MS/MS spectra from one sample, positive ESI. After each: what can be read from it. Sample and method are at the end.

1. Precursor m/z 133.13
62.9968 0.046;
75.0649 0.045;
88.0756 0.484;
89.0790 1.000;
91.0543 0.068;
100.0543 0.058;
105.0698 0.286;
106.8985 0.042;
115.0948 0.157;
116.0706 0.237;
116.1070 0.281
Formula: undetermined. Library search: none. Elutes at 878 s.

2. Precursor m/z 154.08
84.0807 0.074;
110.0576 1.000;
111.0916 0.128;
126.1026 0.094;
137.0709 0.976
Formula: undetermined. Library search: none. Elutes at 880 s.

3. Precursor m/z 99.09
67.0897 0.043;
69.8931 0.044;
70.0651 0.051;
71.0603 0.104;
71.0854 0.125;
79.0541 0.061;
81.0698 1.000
Fragments with one fitting formula: 71.0854 C5H11+, 71.0603 C3H7N2+, 70.0651 C4H8N+. Formula: undetermined. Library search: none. Elutes at 886 s.

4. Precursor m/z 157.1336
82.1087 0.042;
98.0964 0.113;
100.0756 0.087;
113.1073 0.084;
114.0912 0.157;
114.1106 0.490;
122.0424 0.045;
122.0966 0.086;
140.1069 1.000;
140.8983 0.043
Fragments with one fitting formula: 113.1073 C6H13N2+, 98.0964 C6H12N+. Formula: undetermined. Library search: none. Elutes at 887 s.

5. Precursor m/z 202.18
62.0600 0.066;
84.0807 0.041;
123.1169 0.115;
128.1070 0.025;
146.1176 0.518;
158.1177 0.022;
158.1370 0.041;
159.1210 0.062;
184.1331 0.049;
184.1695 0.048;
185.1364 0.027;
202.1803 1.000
Fragments with one fitting formula: 84.0807 C5H10N+, 62.0600 C2H8NO+. Formula: undetermined. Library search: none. Elutes at 909 s.

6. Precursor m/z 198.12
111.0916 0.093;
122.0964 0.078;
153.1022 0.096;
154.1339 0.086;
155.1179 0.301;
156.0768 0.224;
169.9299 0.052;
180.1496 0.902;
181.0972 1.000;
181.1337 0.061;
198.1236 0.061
Fragments with one fitting formula: 122.0964 C8H12N+. Formula: undetermined. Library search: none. Elutes at 933 s.

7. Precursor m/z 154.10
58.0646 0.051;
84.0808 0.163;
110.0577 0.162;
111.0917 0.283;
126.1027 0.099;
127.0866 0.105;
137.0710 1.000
Formula: undetermined. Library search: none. Elutes at 966 s.

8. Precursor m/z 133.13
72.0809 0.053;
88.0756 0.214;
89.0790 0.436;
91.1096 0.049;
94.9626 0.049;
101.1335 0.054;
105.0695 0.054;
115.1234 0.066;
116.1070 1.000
Formula: undetermined. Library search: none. Elutes at 1021 s.

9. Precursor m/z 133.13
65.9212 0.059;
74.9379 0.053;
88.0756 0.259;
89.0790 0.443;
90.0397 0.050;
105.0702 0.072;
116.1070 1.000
Formula: undetermined. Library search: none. Elutes at 1054 s.

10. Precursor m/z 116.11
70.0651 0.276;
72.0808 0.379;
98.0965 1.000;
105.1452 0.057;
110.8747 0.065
Formula: undetermined. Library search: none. Elutes at 1144 s.

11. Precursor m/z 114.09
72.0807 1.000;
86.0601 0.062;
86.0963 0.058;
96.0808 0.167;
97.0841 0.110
Fragments with one fitting formula: 96.0808 C6H10N+, 86.0963 C5H12N+, 86.0601 C4H8NO+, 72.0807 C4H10N+. Formula: undetermined. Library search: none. Elutes at 1158 s.

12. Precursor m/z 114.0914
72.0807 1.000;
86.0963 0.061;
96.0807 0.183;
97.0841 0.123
Fragments with one fitting formula: 96.0807 C6H10N+, 86.0963 C5H12N+, 72.0807 C4H10N+. Formula: undetermined. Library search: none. Elutes at 1190 s.

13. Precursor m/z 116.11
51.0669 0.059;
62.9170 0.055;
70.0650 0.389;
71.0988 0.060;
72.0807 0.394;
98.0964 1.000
Formula: undetermined. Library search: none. Elutes at 1209 s.

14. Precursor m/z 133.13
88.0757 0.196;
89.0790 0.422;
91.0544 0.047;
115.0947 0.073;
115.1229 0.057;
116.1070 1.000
Formula: undetermined. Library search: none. Elutes at 1252 s.

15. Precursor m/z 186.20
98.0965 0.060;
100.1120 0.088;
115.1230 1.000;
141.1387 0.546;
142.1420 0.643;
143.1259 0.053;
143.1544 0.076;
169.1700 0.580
Formula: undetermined. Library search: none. Elutes at 1273 s.

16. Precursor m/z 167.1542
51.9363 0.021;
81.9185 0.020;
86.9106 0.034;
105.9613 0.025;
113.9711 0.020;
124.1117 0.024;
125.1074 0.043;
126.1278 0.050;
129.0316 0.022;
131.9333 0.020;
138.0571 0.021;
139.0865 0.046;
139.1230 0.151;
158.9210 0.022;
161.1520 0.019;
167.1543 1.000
Fragments with one fitting formula: 139.1230 C8H15N2+, 126.1278 C8H16N+, 125.1074 C7H13N2+, 124.1117 C8H14N+. Formula: undetermined. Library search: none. Elutes at 1363 s.

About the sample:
Source given for the study: environmental samples
Acquired on: LTQ Orbitrap Velos Pro
Preparation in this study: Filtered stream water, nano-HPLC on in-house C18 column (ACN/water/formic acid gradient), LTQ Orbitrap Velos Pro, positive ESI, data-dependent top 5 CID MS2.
Microcosm type: abiotic
Setting: West Elk stream
Treatment: DBNPA biocide
Material: stream water
Time: day 21
Health: hydraulic fracturing unimpacted
Project: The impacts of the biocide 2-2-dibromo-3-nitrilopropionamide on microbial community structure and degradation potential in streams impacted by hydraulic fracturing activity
